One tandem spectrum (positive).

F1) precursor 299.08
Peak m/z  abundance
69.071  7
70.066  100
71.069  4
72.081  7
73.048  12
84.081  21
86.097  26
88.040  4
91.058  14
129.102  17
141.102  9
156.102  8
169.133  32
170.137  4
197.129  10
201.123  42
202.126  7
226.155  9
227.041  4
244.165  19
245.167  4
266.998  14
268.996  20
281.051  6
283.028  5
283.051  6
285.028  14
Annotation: Formula: undetermined. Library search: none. Retention 120 s.

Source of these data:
Instrument: Q Exactive Plus
Study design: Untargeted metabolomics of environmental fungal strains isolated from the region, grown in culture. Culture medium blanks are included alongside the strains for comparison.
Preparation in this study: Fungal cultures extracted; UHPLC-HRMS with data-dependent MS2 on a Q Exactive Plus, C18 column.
Run type: medium control
Method: UHPLC-HRMS ddMS2 C18 Q Exactive Plus
Study: environmental fungi dataset 01
Tags: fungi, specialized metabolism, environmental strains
